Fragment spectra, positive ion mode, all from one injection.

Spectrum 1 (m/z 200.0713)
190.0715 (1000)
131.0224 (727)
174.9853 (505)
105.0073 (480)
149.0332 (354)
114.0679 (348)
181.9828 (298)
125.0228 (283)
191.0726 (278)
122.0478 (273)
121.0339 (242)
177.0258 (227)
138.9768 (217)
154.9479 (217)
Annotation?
No annotation. RT = 0.3 min

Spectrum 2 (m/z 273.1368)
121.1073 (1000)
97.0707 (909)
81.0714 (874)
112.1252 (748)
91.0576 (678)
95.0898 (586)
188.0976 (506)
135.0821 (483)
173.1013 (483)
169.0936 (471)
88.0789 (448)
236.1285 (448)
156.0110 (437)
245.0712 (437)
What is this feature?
By mass alone: 81.0714 C6H9+. RT = 2.4 min

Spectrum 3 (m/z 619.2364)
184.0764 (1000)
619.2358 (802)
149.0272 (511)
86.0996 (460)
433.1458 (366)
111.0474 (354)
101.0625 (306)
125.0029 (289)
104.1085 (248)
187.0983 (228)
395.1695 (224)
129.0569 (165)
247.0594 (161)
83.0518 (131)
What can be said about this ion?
By mass alone: 104.1085 C5H14NO+. RT = 2.7 min

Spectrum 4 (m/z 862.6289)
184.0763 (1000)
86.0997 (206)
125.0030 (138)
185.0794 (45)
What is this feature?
C50H89NO8P+; most likely C50H88NO8P as [M+H]+. No structure assigned. A better scan would help confirm this. RT = 6.3 min

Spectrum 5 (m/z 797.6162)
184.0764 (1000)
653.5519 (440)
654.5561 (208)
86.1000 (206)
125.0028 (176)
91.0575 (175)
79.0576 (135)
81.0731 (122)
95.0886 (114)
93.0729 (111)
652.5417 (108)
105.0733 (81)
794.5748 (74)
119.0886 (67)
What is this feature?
Tentative composition C45H86N2O7P+. This ion alone may not settle the call. RT = 6.8 min.
Peaks: 652.5417 C39H75NO4P+

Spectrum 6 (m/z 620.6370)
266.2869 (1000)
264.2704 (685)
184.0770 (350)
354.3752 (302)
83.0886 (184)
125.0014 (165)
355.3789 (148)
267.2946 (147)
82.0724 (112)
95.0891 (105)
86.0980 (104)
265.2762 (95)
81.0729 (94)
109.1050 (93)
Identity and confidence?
Formula candidates: C41H82NO2+ (score 0.88, explains 64%). Assuming C41H82NO2+: fragment formulas: 354.3752 C23H48NO+, 266.2869 C18H36N+, 264.2704 C18H34N+, 86.0980 C5H12N+. RT = 7.7 min

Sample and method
Sample origin: Mus musculus
Mass spectrometer: maXis
Preparation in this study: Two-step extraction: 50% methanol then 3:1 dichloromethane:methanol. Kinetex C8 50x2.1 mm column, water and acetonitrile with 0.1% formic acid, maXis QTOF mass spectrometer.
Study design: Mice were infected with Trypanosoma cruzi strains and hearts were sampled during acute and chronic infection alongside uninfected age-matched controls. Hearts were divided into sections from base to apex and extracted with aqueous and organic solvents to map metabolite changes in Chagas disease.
Health: acute Trypanosoma cruzi infection (Chagas disease)
Material: heart tissue
Project: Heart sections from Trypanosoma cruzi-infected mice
